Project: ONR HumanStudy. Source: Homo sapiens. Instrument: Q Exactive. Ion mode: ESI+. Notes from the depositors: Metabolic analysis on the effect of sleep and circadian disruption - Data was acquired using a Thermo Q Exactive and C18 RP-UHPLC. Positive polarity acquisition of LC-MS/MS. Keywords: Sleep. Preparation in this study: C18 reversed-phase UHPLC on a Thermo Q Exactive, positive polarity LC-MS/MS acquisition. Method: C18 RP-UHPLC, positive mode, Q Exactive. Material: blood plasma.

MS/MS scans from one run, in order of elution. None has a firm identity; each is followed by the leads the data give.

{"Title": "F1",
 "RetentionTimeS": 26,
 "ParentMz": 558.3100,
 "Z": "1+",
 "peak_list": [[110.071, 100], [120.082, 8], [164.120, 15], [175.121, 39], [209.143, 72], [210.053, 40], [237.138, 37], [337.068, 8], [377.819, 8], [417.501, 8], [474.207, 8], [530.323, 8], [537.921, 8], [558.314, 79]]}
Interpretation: Fragments with one fitting formula: 120.082 C8H10N+.

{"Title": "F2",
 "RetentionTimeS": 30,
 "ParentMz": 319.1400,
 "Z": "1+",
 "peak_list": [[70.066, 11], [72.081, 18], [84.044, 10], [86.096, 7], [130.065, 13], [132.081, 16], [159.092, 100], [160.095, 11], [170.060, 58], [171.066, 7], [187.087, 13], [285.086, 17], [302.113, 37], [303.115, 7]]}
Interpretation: [M+H]+ of C15H18N4O4; probably Trp-Asn, NC(=O)CC(NC(=O)C(N)Cc1c[nH]c2ccccc12)C(=O)O or a near isomer. Likely class: Carboxylic acids and derivatives. Estimated probability 0.76.
Fragment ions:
  70.066 = C4H8N+
  72.081 = C4H10N+
  84.044 = C4H6NO+
  86.096 = C5H12N+
  130.065 = C9H8N+ loss of C6H11N3O4
  132.081 = C9H10N+ loss of C6H9N3O4
  159.092 = C10H11N2+ loss of C5H8N2O4
  170.060 = C11H8NO+ loss of C4H11N3O3
  187.087 = C11H11N2O+ loss of C4H8N2O3
  302.113 = C15H16N3O4+ loss of NH3
Ranked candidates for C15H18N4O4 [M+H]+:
  Trp-Asn, NC(=O)CC(NC(=O)C(N)Cc1c[nH]c2ccccc12)C(=O)O 76%
  something else 24%

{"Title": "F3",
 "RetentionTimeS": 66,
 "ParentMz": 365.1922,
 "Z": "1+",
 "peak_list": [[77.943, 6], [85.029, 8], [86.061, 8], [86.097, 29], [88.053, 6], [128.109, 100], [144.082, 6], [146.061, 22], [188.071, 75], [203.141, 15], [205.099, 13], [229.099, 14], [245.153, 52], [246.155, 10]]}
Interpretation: Precursor loses C6H10O5 to 203.141. Fragments with one fitting formula: 86.097 C5H12N+, 86.061 C4H8NO+, 85.029 C4H5O2+.

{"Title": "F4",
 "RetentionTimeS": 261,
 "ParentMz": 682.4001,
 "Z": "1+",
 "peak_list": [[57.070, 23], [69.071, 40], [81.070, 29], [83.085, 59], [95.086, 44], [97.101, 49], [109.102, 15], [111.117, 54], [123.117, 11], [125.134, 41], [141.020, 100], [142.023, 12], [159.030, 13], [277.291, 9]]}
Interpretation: Best ion formula, uncertain: C32H60NO14+. Estimated probability 0.80.
Fragment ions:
  57.070 = C4H9+
  69.071 = C5H9+
  81.070 = C6H9+
  83.085 = C6H11+
  95.086 = C7H11+
  97.101 = C7H13+
  109.102 = C8H13+
  111.117 = C8H15+
  123.117 = C9H15+
  125.134 = C9H17+
  277.291 = C20H37+

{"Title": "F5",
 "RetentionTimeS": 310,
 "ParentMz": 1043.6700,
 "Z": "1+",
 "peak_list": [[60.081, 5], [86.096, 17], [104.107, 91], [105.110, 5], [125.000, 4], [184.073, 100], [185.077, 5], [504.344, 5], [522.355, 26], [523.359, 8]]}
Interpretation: Fragments with one fitting formula: 104.107 C5H14NO+, 86.096 C5H12N+.

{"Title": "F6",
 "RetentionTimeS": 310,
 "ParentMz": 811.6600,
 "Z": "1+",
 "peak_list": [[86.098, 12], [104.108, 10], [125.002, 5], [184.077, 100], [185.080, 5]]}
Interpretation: Probably SM 42:3;O2, C47H91N2O6P, as [M+H]+. Estimated probability 0.77.
Fragment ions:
  86.098 = C5H12N+
  184.077 = C12H10NO+

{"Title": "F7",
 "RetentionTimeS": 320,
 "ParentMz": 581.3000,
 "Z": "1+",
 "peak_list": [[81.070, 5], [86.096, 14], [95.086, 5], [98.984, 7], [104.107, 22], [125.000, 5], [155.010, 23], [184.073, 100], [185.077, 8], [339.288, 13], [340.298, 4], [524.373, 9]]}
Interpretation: Fragments with one fitting formula: 104.107 C5H14NO+, 95.086 C7H11+, 86.096 C5H12N+.

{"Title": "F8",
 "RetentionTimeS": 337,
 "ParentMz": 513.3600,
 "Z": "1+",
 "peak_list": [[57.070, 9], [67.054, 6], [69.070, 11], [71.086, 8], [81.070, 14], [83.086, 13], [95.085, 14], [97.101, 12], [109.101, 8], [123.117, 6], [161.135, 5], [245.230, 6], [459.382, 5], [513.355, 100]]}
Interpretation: Fragments with one fitting formula: 123.117 C9H15+, 109.101 C8H13+, 97.101 C7H13+, 95.085 C7H11+, 83.086 C6H11+, 81.070 C6H9+, 71.086 C5H11+, 69.070 C5H9+, 67.054 C5H7+, 57.070 C4H9+.

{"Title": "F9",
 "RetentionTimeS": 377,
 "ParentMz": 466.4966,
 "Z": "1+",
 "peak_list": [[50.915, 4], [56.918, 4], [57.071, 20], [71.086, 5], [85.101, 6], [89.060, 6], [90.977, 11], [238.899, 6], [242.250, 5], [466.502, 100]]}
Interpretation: Best ion formula, uncertain: C31H64NO+.
